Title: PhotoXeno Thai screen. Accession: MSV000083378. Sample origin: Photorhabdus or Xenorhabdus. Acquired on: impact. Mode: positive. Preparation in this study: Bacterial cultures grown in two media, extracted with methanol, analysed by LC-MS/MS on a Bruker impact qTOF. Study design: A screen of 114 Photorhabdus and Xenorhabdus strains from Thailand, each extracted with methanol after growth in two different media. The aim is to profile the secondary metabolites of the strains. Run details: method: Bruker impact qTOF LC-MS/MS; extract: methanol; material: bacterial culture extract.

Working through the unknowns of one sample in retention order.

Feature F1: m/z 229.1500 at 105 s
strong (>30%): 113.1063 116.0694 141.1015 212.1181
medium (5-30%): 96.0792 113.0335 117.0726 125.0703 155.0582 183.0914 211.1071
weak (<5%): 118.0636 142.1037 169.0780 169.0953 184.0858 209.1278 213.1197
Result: Not annotated.

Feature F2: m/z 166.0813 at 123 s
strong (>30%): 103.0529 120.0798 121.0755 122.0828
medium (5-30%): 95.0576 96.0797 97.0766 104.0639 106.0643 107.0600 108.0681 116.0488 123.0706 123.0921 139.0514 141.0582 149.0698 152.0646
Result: By mass alone: 97.0766 C5H9N2+.

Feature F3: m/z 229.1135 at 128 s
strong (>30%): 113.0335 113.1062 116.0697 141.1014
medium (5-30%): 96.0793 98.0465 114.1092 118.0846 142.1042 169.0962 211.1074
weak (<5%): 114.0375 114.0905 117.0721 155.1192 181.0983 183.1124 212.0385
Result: By mass alone: 118.0846 C5H12NO2+, 116.0697 C5H10NO2+, 113.1062 C6H13N2+.

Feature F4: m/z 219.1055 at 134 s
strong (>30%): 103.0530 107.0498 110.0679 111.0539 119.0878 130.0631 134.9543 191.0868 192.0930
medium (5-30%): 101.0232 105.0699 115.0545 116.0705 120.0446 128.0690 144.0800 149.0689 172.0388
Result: Unassigned.

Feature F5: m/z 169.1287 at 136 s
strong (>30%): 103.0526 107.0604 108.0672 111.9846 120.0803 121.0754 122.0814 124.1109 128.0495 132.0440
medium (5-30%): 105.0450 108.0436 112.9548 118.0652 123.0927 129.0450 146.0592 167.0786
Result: Unknown.

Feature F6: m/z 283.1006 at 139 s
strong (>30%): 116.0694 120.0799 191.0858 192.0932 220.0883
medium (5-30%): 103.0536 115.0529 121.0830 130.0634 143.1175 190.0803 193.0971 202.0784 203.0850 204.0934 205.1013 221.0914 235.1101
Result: Composition C14H16N2NaO3+; not identified further. This ion alone may not settle the call. Much of the strong signal is not assigned to this ion.

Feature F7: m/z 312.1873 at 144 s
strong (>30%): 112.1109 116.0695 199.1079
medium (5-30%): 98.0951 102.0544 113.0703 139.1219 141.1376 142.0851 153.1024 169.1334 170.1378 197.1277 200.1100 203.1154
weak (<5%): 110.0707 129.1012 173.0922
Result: By mass alone: 141.1376 C8H17N2+, 116.0695 C5H10NO2+, 112.1109 C7H14N+, 102.0544 C4H8NO2+, 98.0951 C6H12N+.

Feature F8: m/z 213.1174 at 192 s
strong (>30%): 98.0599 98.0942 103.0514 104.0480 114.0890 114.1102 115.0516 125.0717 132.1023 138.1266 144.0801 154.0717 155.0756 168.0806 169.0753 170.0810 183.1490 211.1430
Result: By mass alone: 98.0942 C6H12N+.

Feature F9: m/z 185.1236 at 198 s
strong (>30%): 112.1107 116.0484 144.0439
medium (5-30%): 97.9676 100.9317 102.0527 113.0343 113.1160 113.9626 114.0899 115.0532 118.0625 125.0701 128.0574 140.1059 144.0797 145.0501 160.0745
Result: By mass alone: 112.1107 C7H14N+.

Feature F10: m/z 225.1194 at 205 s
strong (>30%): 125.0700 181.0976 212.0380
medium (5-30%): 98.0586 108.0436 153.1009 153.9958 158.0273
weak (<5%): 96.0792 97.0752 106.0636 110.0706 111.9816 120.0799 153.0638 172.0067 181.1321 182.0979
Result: Composition C11H17N2O3+; not identified further. This scan alone may not settle the call. Confidence 0.94.

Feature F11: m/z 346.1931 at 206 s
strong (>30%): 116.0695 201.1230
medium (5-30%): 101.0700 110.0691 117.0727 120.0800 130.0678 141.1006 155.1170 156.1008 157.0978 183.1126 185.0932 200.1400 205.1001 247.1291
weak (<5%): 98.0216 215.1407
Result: By mass alone: 116.0695 C5H10NO2+, 101.0700 C4H9N2O+.

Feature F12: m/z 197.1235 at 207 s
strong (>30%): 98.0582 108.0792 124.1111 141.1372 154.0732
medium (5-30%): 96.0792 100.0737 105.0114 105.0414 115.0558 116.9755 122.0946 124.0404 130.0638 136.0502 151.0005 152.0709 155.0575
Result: By mass alone: 141.1372 C8H17N2+.

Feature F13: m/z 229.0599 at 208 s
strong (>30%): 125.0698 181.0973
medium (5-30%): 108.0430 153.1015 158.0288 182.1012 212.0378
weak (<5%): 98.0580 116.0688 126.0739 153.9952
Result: Ion formula probably C9H13N2O3S+. The call may need more than this one scan. Confidence 0.62.

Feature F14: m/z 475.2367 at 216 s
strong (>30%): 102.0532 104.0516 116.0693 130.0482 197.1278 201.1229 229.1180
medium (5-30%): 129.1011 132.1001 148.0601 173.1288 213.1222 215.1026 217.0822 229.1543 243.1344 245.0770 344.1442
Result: Likely formula C20H34N4O9 ([M+H]+, ion C20H35N4O9+). Class: Polypeptides. This scan alone may not settle the call. Confidence 0.91.

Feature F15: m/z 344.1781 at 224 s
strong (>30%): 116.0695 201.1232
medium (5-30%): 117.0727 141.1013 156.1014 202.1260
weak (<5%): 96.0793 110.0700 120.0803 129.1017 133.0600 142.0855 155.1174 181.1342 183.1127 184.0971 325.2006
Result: Fragments: 201.1232 C9H17N2O3+, 156.1014 C8H14NO2+, 141.1013 C7H13N2O+, 116.0695 C5H10NO2+. Likely formula C15H25N3O6 ([M+H]+, ion C15H26N3O6+). Class: Carboxylic acids and derivatives. Confidence 0.85.
Candidates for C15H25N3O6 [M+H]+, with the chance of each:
- Asp-Ile-Pro, CCC(C)C(NC(=O)C(N)CC(=O)O)C(=O)N1CCCC1C(=O)O, p=0.28
- Asp-Leu-Pro, CC(C)CC(NC(=O)C(N)CC(=O)O)C(=O)N1CCCC1C(=O)O, p=0.05
- none of these, p=0.67

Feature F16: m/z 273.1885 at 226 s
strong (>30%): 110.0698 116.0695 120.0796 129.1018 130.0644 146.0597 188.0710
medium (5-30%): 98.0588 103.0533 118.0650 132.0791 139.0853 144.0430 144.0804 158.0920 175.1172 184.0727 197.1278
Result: By mass alone: 116.0695 C5H10NO2+.

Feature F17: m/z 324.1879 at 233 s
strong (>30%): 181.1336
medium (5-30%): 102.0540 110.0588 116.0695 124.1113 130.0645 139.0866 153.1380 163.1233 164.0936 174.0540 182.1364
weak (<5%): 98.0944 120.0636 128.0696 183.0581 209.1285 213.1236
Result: Likely formula C16H25N3O4 ([M+H]+, ion C16H26N3O4+). Class: Carboxylic acids and derivatives. This scan alone may not settle the call. Confidence 0.72.

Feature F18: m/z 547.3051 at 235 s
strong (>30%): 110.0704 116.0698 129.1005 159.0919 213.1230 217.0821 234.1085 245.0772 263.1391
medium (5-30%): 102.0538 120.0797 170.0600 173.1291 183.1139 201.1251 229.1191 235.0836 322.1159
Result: By mass alone: 116.0698 C5H10NO2+, 102.0538 C4H8NO2+.

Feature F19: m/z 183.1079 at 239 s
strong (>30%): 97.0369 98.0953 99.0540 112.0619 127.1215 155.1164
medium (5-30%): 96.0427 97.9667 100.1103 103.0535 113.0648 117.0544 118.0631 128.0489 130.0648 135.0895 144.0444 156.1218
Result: By mass alone: 127.1215 C7H15N2+, 100.1103 C6H14N+, 98.0953 C6H12N+.

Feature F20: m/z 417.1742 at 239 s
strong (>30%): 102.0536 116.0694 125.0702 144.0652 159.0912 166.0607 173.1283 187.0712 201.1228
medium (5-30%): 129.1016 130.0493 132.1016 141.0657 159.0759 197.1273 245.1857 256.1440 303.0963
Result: Ion formula probably C20H25N4O6+. Confidence 0.56.

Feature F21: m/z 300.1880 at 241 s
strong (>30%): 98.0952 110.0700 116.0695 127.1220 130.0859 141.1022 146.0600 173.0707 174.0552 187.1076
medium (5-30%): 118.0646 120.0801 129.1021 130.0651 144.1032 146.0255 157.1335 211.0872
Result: By mass alone: 127.1220 C7H15N2+, 116.0695 C5H10NO2+, 98.0952 C6H12N+.

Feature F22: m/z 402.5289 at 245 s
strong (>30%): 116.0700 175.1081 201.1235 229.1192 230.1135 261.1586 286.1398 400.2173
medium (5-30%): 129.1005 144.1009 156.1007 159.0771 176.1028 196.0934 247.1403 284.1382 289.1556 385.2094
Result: By mass alone: 116.0700 C5H10NO2+.

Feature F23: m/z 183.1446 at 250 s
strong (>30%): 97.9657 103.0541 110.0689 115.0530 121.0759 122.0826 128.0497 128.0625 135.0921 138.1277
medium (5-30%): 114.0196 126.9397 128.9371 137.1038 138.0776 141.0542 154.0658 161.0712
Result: Precursor loses C2H6O to 137.1038.

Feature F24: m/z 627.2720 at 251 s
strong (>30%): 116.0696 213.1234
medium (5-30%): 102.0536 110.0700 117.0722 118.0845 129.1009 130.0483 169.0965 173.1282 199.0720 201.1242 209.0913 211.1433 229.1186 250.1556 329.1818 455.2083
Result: By mass alone: 118.0845 C5H12NO2+, 116.0696 C5H10NO2+, 102.0536 C4H8NO2+.

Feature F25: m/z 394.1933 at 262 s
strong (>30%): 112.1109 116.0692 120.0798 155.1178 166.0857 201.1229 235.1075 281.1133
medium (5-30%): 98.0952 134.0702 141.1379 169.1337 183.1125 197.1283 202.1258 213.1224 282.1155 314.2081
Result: Assigned ions: 201.1229 C9H17N2O3+, 166.0857 C9H12NO2+, 155.1178 C8H15N2O+, 120.0798 C8H10N+, 116.0692 C5H10NO2+, 112.1109 C7H14N+. Ion formula probably C19H28N3O6+. Confidence 0.54.
